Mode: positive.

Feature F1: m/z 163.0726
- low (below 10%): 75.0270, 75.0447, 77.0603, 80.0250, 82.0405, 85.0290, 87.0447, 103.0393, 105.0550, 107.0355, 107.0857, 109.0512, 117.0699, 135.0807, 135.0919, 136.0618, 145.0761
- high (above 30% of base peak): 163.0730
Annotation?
The ion at 82.0405 would be the monomer if this is a proton-bound dimer. Neutral losses: HCN to 136.0618. Small ions: 136.0618 C5H6N5+, 109.0512 C4H5N4+, 107.0857 C8H11+, 107.0355 C4H3N4+, 105.0550 C4H9O3+, 103.0393 C4H7O3+, 82.0405 C3H4N3+. Often a marker: 136.0618 (protonated adenine); isomers are possible. Elutes at 2.8 min.

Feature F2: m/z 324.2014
- low (below 10%): 82.0657 [C5H8N+], 112.0761, 114.0552 [C5H8NO2+], 117.0549 [C5H9O3+], 118.0864 [C5H12NO2+], 158.1173, 208.1179 [C8H18NO5+], 234.1698 [C11H24NO4+ loss of C3H6O3], 248.1492 [C11H22NO5+ loss of C3H8O2], 266.1600, 306.1391, 306.1949
- mid (10-30%): 86.0606 [C4H8NO+], 100.0761 [C5H10NO+], 172.0967 [C8H14NO3+], 190.1073 [C8H16NO4+]
- high (above 30% of base peak): 146.0811 [C6H12NO3+], 324.2019 [C14H30NO7+ precursor]
Best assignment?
Likely formula C14H29NO7 ([M+H]+, ion C14H30NO7+). Confidence 0.71. Elutes at 2.8 min.

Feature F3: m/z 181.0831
- low (below 10%): 84.0572, 135.0922, 139.0735, 139.0869, 163.0864, 163.1228, 181.0838 [C8H14NaO3+ precursor]
- mid (10-30%): 163.0731 [C8H12NaO2+ loss of H2O]
- high (above 30% of base peak): 151.0726 [C7H12NaO2+ loss of CH2O]
Best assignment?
Ion formula probably C8H14NaO3+. May be an in-source fragment. Confidence 0.87. Elutes at 2.8 min.

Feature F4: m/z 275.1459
- low (below 10%): 207.0985 [C8H11N6O+ loss of CH8O3], 213.1091
- mid (10-30%): 151.0725, 165.0880, 177.0880, 181.0829 [C6H9N6O+ loss of C3H10O3], 195.0986 [C7H11N6O+ loss of C2H8O3], 225.1090 [C8H13N6O2+ loss of CH6O2], 239.1246 [C9H15N6O2+ loss of 2 H2O]
- high (above 30% of base peak): 163.0724
Annotation?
Ion formula probably C9H19N6O4+. Confidence 0.61. Elutes at 2.8 min.
Chance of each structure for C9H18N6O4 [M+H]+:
COCN(CO)c1nc(N)nc(N(CO)COC)n1 (in silico) (9%)
COCN(COC)c1nc(N)nc(N(CO)CO)n1 (7%)
COCNc1nc(NCOC)nc(N(CO)CO)n1 (4%)
none of these (80%)

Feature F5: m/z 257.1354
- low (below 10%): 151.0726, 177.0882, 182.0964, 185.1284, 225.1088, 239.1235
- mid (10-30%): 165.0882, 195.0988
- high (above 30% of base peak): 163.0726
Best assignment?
Unassigned. Elutes at 2.8 min.

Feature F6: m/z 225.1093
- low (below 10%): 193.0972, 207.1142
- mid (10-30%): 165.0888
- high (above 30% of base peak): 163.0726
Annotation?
Neutral losses: C2H4O2 to 165.0888. Elutes at 2.9 min.

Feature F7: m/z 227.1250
- low (below 10%): 100.1124, 197.1142
- mid (10-30%): 195.0987 [C7H11N6O+ loss of CH4O]
- high (above 30% of base peak): 151.0725, 165.0881 [C6H9N6+ loss of C2H6O2]
What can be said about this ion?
Ion formula probably C8H15N6O2+. This ion alone may not settle the call. Confidence 0.68. Elutes at 2.9 min.

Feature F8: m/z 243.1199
- mid (10-30%): 181.0831 [C6H9N6O+ loss of C2H6O2]
- high (above 30% of base peak): 151.0726, 163.0725 [C6H7N6+ loss of C2H8O3]
Which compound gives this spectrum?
Ion formula probably C8H15N6O3+. Confidence 0.61. Elutes at 2.9 min.

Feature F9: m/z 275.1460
- low (below 10%): 207.0986 [C8H11N6O+ loss of CH8O3], 213.1092, 257.1333
- mid (10-30%): 151.0725, 165.0881, 177.0881 [C7H9N6+ loss of C2H10O4], 181.0830 [C6H9N6O+ loss of C3H10O3], 195.0987 [C7H11N6O+ loss of C2H8O3], 225.1091 [C8H13N6O2+ loss of CH6O2], 239.1247 [C9H15N6O2+ loss of 2 H2O]
- high (above 30% of base peak): 163.0724 [C6H7N6+]
Best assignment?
Ion formula probably C9H19N6O4+. Confidence 0.61. Elutes at 2.9 min.
Chance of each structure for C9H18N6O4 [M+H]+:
COCN(CO)c1nc(N)nc(N(CO)COC)n1 (in silico) (9%)
COCN(COC)c1nc(N)nc(N(CO)CO)n1 (7%)
COCNc1nc(NCOC)nc(N(CO)CO)n1 (4%)
none of these (80%)

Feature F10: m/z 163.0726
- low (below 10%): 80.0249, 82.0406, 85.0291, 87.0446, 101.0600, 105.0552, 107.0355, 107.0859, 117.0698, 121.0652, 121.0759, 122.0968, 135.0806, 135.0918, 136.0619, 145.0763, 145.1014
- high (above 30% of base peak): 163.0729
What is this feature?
The ion at 82.0406 would be the monomer if this is a proton-bound dimer. Neutral losses: HCN to 136.0619. Small ions: 136.0619 C5H6N5+, 121.0759 C7H9N2+, 121.0652 C8H9O+, 107.0859 C8H11+, 107.0355 C4H3N4+, 105.0552 C4H9O3+, 101.0600 C5H9O2+, 87.0446 C4H7O2+, 80.0249 C3H2N3+. Often a marker: 136.0619 (protonated adenine); isomers are possible. Elutes at 2.9 min.

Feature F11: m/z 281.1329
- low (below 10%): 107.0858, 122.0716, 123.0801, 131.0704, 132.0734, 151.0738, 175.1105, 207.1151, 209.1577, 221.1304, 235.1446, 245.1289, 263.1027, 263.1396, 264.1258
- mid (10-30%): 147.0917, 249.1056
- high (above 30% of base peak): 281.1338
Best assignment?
Ion formula C9H18N6NaO3+; adduct and structure open. This ion alone may not settle the call. Elutes at 2.9 min.

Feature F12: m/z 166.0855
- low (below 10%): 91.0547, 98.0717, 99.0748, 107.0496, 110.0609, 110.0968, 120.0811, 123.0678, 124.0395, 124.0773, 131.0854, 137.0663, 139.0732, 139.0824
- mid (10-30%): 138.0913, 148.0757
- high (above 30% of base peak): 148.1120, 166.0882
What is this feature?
Neutral losses: H2O to 148.0757, CO to 138.0913, CH2O2 to 120.0811, C2H5NO2 to 91.0547. Small ions: 138.0913 C8H12NO+, 124.0395 C6H6NO2+, 120.0811 C8H10N+, 110.0968 C7H12N+, 107.0496 C7H7O+, 98.0717 C4H8N3+, 91.0547 C7H7+. Often a marker: 91.0547 (benzyl or tropylium); isomers are possible. Elutes at 2.9 min.

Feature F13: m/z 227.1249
- low (below 10%): 197.1143 [C7H13N6O+ loss of CH2O]
- mid (10-30%): 195.0987 [C7H11N6O+ loss of CH4O]
- high (above 30% of base peak): 151.0726, 165.0882 [C6H9N6+ loss of C2H6O2]
Best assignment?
Ion formula probably C8H15N6O2+. This ion alone may not settle the call. Confidence 0.69. Elutes at 3.0 min.

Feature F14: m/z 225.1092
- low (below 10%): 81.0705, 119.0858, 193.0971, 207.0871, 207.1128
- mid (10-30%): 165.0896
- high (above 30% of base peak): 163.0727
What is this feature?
Not annotated. Elutes at 3.0 min.

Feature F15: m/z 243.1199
- low (below 10%): 165.0883
- mid (10-30%): 163.0726 [C6H7N6+ loss of C2H8O3], 181.0831 [C6H9N6O+ loss of C2H6O2]
- high (above 30% of base peak): 151.0726
Which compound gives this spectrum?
Ion formula probably C8H15N6O3+. Confidence 0.61. Elutes at 3.0 min.

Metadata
Source given for the study: environmental samples
Acquired on: Q Exactive
Preparation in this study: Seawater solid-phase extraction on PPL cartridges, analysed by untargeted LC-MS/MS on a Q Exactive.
Material: coastal sea water DOM
Extract: PPL solid-phase extraction
Data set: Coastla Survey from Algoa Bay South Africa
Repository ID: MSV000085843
